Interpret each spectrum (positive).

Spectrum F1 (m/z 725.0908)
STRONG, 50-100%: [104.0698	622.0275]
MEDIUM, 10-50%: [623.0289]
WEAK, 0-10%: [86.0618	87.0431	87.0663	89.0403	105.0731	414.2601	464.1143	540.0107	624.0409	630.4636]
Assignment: By mass alone: 104.0698 C4H10NO2+, 87.0431 C4H7O2+. Elutes at 73 s.

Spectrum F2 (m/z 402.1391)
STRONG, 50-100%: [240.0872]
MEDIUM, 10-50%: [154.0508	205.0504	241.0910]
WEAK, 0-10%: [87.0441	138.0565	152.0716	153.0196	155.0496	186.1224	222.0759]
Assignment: Tentative composition C17H24NO10+. (p = 0.63). Elutes at 95 s.
Peak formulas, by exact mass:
152.0716 C8H10NO2+
154.0508 C7H8NO3+
205.0504 C11H9O4+
222.0759 C11H12NO4+
240.0872 C11H14NO5+

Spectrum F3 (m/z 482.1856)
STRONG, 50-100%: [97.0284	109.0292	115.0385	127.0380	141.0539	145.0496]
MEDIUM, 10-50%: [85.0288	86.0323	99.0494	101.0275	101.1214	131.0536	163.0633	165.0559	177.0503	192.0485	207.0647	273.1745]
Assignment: By mass alone: 115.0385 C5H7O3+, 109.0292 C6H5O2+, 85.0288 C4H5O2+. Elutes at 63 s.

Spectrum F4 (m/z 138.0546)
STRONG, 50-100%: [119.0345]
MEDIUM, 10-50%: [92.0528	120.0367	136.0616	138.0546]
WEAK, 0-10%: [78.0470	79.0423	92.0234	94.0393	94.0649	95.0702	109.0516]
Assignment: Ion formula C7H8NO2+; adduct and structure open. This scan alone may not settle the call. Some main peaks are unassigned, so the spectrum may be mixed. Elutes at 22 s.

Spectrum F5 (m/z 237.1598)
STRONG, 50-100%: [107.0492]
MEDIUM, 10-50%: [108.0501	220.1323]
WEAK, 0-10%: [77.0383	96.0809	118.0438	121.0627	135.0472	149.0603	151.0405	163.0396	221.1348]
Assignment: Tentative composition C13H21N2O2+. This scan alone may not settle the call. (p = 0.77). Elutes at 85 s.
Peak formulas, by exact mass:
107.0492 C7H7O+
149.0603 C9H9O2+ (loss of C4H12N2)
220.1323 C13H18NO2+ (loss of NH3)
Candidates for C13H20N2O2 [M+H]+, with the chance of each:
N-(4-aminobutyl)-3-(4-hydroxyphenyl)propanimidic acid, NCCCCNC(=O)CCc1ccc(O)cc1: 0.11
something else: 0.89

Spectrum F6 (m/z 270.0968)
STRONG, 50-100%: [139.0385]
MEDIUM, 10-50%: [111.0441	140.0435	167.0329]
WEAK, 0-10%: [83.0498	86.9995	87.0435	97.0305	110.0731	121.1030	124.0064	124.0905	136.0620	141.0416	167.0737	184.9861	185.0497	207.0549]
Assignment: Ion formula C12H16NO6+; adduct and structure open. Class: Carboxylic acids and derivatives. This scan alone may not settle the call. (p = 0.97). Elutes at 66 s.
Peak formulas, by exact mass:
83.0498 C5H7O+
87.0435 C4H7O2+
111.0441 C6H7O2+
139.0385 C7H7O3+
167.0329 C8H7O4+

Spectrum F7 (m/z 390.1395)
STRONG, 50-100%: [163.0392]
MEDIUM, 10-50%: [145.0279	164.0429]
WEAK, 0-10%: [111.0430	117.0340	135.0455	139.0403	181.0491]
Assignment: C16H24NO10+; most likely C16H20O10 as [M+NH4]+. No structure assigned. (p = 0.87). Elutes at 61 s.
Peak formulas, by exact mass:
117.0340 C8H5O+
145.0279 C9H5O2+
163.0392 C9H7O3+

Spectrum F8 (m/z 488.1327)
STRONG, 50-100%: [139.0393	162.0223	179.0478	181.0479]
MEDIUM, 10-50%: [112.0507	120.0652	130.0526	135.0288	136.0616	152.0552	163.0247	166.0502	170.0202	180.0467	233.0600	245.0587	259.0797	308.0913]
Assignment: Tentative composition C19H26N3O10S+. Class: Carboxylic acids and derivatives. (p = 0.77). Elutes at 88 s.
Peak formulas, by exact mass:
112.0507 C4H6N3O+
120.0652 C4H10NO3+
135.0288 C4H7O5+
136.0616 C4H10NO4+
139.0393 C7H7O3+
152.0552 C4H10NO5+
162.0223 C5H8NO3S+
166.0502 C8H8NO3+
170.0202 C5H4N3O4+
180.0467 C9H10NOS+

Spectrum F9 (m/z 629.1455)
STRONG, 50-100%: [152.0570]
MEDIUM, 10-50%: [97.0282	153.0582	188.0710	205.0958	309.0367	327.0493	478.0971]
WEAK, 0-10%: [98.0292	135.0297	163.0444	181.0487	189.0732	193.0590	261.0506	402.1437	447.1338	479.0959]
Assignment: C20H26N10O12P+; most likely C20H25N10O12P as [M+H]+. No structure assigned. (p = 0.74). Elutes at 107 s.
Peak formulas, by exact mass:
97.0282 C5H5O2+
Candidates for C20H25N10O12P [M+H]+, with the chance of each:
Nc1nc2c(ncn2C2OC(COP(=O)(O)OC3C(CO)OC(n4cnc5c(=O)[nH]c(N)nc54)C3O)C(O)C2O)c(=O)[nH]1: 0.30
Nc1nc2c(ncn2C2OC(COP(=O)(O)OC3C(O)C(CO)OC3n3cnc4c(=O)[nH]c(N)nc43)C(O)C2O)c(=O)[nH]1: 0.21
Nc1nc2c(ncn2C2OC(COP(=O)(O)OCC3OC(n4cnc5c(=O)[nH]c(N)nc54)C(O)C3O)C(O)C2O)c(=O)[nH]1: 0.06
Nc1nc2c(ncn2C2OC(CO)C(OP(=O)(O)OC3C(CO)OC(n4cnc5c(=O)[nH]c(N)nc54)C3O)C2O)c(=O)[nH]1: 0.04
something else: 0.39

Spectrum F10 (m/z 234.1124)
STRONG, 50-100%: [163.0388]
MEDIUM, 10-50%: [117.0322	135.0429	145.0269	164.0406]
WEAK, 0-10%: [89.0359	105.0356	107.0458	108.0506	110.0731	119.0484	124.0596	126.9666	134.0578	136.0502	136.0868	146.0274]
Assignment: Tentative composition C13H16NO3+. Another ion of the same compound would help confirm this. (p = 0.66). Elutes at 97 s.
Peak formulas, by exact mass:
117.0322 C8H5O+
135.0429 C8H7O2+ (loss of C5H9NO)
163.0388 C9H7O3+ (loss of C4H9N)

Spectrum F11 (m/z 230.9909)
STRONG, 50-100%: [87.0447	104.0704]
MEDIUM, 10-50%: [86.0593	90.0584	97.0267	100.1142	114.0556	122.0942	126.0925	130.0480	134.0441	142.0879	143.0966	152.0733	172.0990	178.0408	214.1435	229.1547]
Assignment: Unassigned. Elutes at 25 s.

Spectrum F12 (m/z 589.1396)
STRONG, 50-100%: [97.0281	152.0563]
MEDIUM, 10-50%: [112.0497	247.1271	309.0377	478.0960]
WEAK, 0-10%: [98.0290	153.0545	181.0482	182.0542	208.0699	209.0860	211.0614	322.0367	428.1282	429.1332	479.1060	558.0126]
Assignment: [M+H]+ of C19H25N8O12P; a weak lead is Nc1ccn(C2OC(COP(=O)(O)OC3C(CO)OC(n4cnc5c(=O)[nH]c(N)nc54)C3O)C(O)C2O)c(=O)n1 or something close to it. (p = 0.52). Elutes at 48 s.
Peak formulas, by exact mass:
97.0281 C5H5O2+
112.0497 C4H6N3O+
Candidates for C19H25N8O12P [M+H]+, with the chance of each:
Nc1ccn(C2OC(COP(=O)(O)OC3C(CO)OC(n4cnc5c(=O)[nH]c(N)nc54)C3O)C(O)C2O)c(=O)n1: 0.14
N=c1ccn(C2OC(CO)C(O)C2OP(=O)(O)OCC2OC(n3cnc4c(O)nc(=N)[nH]c43)C(O)C2O)c(O)n1: 0.12
Nc1ccn(C2OC(CO)C(OP(=O)(O)OCC3OC(n4cnc5c(=O)[nH]c(N)nc54)C(O)C3O)C2O)c(=O)n1: 0.06
something else: 0.68

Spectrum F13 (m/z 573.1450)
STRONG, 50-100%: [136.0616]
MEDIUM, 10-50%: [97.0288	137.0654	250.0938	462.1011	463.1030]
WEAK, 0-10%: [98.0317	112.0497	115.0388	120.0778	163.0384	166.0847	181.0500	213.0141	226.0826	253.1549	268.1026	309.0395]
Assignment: [M+H]+ of C19H25N8O11P; a weak lead is Nc1ccn(C2OC(CO)C(O)C2OP(=O)(O)OCC2OC(n3cnc4c(N)ncnc43)C(O)C2O)c(=O)n1 or something close to it. (p = 0.52). Elutes at 53 s.
Peak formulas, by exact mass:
97.0288 C5H5O2+
112.0497 C4H6N3O+
115.0388 C5H7O3+
Candidates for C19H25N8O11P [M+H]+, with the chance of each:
Nc1ccn(C2OC(COP(=O)(O)OC3C(CO)OC(n4cnc5c(N)ncnc54)C3O)C(O)C2O)c(=O)n1: 0.17
Nc1ccn(C2OC(COP(=O)(O)OC3C(O)C(CO)OC3n3cnc4c(N)ncnc43)C(O)C2O)c(=O)n1: 0.15
Nc1ccn(C2OC(CO)C(O)C2OP(=O)(O)OCC2OC(n3cnc4c(N)ncnc43)C(O)C2O)c(=O)n1: 0.13
CpA, Nc1ccn(C2OC(CO)C(OP(=O)(O)OCC3OC(n4cnc5c(N)ncnc54)C(O)C3O)C2O)c(=O)n1: 0.05
something else: 0.50

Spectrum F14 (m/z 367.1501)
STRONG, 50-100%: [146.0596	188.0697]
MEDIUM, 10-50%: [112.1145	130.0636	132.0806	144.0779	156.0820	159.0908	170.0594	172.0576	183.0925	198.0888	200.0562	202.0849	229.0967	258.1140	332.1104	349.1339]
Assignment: [M+H]+ of C17H22N2O7; best candidate, uncertain: 1-beta-D-Glucopyranosyl-L-tryptophan, NC(Cc1cn(C2OC(CO)C(O)C(O)C2O)c2ccccc12)C(=O)O. Class: Nucleoside and nucleotide analogues. (p = 0.67). Elutes at 107 s.
Peak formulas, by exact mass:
132.0806 C9H10N+
146.0596 C9H8NO+
159.0908 C10H11N2+
170.0594 C11H8NO+
183.0925 C12H11N2+
188.0697 C11H10NO2+
200.0562 C8H10NO5+
202.0849 C12H12NO2+
229.0967 C13H13N2O2+
258.1140 C15H16NO3+
332.1104 C17H18NO6+ (loss of H2O + NH3)
Candidates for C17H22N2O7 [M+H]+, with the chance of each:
1-beta-D-Glucopyranosyl-L-tryptophan, NC(Cc1cn(C2OC(CO)C(O)C(O)C2O)c2ccccc12)C(=O)O: 0.67
Tryptophan 2-C-mannoside, NC(Cc1c(C2OC(CO)C(O)C(O)C2O)[nH]c2ccccc12)C(=O)O: 0.09
something else: 0.24

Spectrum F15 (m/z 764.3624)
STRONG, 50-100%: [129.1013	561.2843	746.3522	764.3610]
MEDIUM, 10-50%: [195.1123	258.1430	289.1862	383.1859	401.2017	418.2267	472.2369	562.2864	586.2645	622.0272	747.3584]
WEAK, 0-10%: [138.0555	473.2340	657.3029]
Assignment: [M+H]+ of C31H53N7O15; a weak lead is CC(=O)NC1C(O)OC(CO)C(O)C1OC(C)C(=O)NC(C)C(=O)NC(CCC(=O)NC(CCCCN)C(=O)NC(C)C(=O)NC(C)C(=O)O)C(=O)O or something close to it. (p = 0.53). Elutes at 58 s.
Peak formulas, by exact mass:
129.1013 C6H13N2O+
138.0555 C7H8NO2+
195.1123 C10H15N2O2+
289.1862 C12H25N4O4+
746.3522 C31H52N7O14+ (loss of H2O)
764.3610 precursor
Candidates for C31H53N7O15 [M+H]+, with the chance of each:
CC(=O)NC1C(O)OC(CO)C(O)C1OC(C)C(=O)NC(C)C(=O)NC(CCC(=O)NC(CCCCN)C(=O)NC(C)C(=O)NC(C)C(=O)O)C(=O)O: 0.42
something else: 0.58

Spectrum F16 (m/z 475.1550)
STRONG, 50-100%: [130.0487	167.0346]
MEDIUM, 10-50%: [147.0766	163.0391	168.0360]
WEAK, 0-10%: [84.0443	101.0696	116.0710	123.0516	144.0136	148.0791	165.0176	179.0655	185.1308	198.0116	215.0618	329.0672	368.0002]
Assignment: By mass alone: 116.0710 C5H10NO2+, 101.0696 C4H9N2O+, 84.0443 C4H6NO+. Elutes at 84 s.

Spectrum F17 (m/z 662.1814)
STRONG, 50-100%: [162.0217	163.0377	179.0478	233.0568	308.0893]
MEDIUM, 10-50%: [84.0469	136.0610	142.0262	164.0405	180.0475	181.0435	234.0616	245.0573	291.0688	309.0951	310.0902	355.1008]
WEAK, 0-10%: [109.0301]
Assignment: C26H36N3O15S+; most likely C26H35N3O15S as [M+H]+. No structure assigned. Class: Carboxylic acids and derivatives. (p = 0.85). Elutes at 57 s.
Peak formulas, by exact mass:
136.0610 C4H10NO4+
162.0217 C5H8NO3S+
180.0475 C9H10NOS+
181.0435 C8H9N2OS+
233.0568 C11H9N2O4+

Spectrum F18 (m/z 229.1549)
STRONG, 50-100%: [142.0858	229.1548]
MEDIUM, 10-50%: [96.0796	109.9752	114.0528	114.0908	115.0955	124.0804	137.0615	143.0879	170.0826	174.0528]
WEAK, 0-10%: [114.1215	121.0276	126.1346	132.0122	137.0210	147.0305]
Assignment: Tentative composition C11H21N2O3+. (p = 0.55). Elutes at 36 s.
Peak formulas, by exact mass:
96.0796 C6H10N+
114.0908 C6H12NO+
121.0276 C7H5O2+
142.0858 C7H12NO2+ (loss of C4H9NO)
229.1548 precursor

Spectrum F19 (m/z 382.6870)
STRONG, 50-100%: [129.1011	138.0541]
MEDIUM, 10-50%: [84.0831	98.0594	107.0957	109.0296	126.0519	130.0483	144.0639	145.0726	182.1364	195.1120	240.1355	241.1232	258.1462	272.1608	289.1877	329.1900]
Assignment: By mass alone: 109.0296 C6H5O2+. Elutes at 90 s.

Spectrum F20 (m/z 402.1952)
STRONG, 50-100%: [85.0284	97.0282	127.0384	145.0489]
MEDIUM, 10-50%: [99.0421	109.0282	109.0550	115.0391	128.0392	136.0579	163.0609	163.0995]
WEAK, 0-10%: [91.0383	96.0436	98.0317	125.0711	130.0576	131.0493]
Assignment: C15H32NO11+; most likely C15H28O11 as [M+NH4]+. No structure assigned. This scan alone may not settle the call. (p = 0.84). Elutes at 58 s.
Peak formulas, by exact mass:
85.0284 C4H5O2+
91.0383 C3H7O3+
97.0282 C5H5O2+
109.0282 C6H5O2+
115.0391 C5H7O3+
127.0384 C6H7O3+
131.0493 C9H7O+
145.0489 C6H9O4+
163.0609 C6H11O5+
Candidates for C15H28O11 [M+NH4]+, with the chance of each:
CCCOC1OC(CO)C(OC2OC(CO)C(O)C(O)C2O)C(O)C1O: 0.18
CCCOC1C(O)OC(CO)C(OC2OC(CO)C(O)C(O)C2O)C1O: 0.07
CC(C)OCC1OC(CO)(OC2OC(CO)C(O)C(O)C2O)C(O)C1O: 0.05
CC(C)OC1OC(CO)C(O)C(O)C1OC1OC(CO)C(O)C(O)C1O: 0.04
something else: 0.66

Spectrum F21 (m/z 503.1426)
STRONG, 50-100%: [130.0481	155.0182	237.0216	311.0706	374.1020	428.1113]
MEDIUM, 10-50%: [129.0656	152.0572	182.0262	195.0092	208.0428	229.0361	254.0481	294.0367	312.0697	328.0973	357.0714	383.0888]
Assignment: Formula candidates: C25H24N2NaO8+ (95% of fragment height). Losses from the precursor: C2H5NO2 to 428.1113, C5H7NO3 to 374.1020. Elutes at 38 s.

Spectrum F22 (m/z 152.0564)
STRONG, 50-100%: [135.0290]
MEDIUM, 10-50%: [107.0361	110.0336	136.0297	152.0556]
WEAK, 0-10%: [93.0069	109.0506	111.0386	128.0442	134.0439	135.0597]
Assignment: Ion formula C5H6N5O+; adduct and structure open. This scan alone may not settle the call. (p = 0.91). Elutes at 39 s.
Peak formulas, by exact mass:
107.0361 C4H3N4+ (loss of CH3NO)
109.0506 C4H5N4+ (loss of HNCO)
110.0336 C4H4N3O+ (loss of CH2N2)
135.0290 C5H3N4O+ (loss of NH3)
152.0556 precursor

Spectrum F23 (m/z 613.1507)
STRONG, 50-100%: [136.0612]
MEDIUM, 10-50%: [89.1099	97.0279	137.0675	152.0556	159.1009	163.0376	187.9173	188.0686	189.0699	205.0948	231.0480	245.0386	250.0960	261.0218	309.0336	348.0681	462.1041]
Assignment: C20H26N10O11P+; most likely C20H25N10O11P as [M+H]+. No structure assigned. Class: Purine nucleotides. (p = 0.77). Elutes at 106 s.
Peak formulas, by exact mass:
97.0279 C5H5O2+
159.1009 C8H15O3+
Candidates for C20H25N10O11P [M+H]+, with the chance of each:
Nc1nc2c(ncn2C2OC(COP(=O)(O)OC3C(CO)OC(n4cnc5c(N)ncnc54)C3O)C(O)C2O)c(=O)[nH]1: 0.19
Nc1nc2c(ncn2C2OC(CO)C(O)C2OP(=O)(O)OCC2OC(n3cnc4c(N)ncnc43)C(O)C2O)c(=O)[nH]1: 0.11
Nc1nc2c(ncn2C2OC(COP(=O)(O)OCC3OC(n4cnc5c(N)ncnc54)C(O)C3O)C(O)C2O)c(=O)[nH]1: 0.07
Nc1nc2c(ncn2C2OC(CO)C(OP(=O)(O)OCC3OC(n4cnc5c(N)ncnc54)C(O)C3O)C2O)c(=O)[nH]1: 0.06
COC1OC(n2cnc3c(=O)[nH]c(N)nc32)C(O)C1OP(=O)(O)OCC1OC(n2cnc3c(N)ncnc32)C(O)C1O: 0.04
something else: 0.53

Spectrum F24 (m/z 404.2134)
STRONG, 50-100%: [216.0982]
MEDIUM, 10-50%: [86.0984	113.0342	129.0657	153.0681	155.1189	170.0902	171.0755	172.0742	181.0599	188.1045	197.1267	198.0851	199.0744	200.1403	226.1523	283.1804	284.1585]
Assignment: C16H30N5O7+; most likely C16H29N5O7 as [M+H]+. No structure assigned. This scan alone may not settle the call. (p = 0.73). Elutes at 74 s.
Peak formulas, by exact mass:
113.0342 C4H5N2O2+
129.0657 C5H9N2O2+
155.1189 C8H15N2O+
171.0755 C7H11N2O3+
181.0599 C8H9N2O3+
199.0744 C13H11O2+
200.1403 C9H18N3O2+
216.0982 C8H14N3O4+
226.1523 C6H20N5O4+
Candidates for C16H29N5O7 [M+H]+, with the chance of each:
CC(C)CC(NC(=O)C(CC(N)=O)NC(=O)C(N)CO)C(=O)NC(C)C(=O)O (in silico): 0.09
CCC(C)C(NC(=O)C(CC(N)=O)NC(=O)C(N)CO)C(=O)NC(C)C(=O)O (in silico): 0.03
something else: 0.88

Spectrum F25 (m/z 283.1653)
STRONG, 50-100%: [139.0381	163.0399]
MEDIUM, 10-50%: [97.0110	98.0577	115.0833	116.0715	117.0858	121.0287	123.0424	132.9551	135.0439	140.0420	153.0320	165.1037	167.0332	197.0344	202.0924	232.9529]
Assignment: Tentative composition C14H23N2O4+. Some main peaks are unassigned, so the spectrum may be mixed. Elutes at 61 s.

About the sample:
Source: Solanum tuberosum
Instrument: maXis Impact
Preparation in this study: Potato samples processed by six cooking methods, extracted, 5 ul injected on C18 reversed-phase UHPLC, Bruker maXis Impact, positive-mode LC-MS/MS.
Run details: material: potato tuber; strain: Purple Majesty; flesh color: Purple; method: C18 reversed-phase, positive polarity, maXis Impact; treatment: Microwaved
Study: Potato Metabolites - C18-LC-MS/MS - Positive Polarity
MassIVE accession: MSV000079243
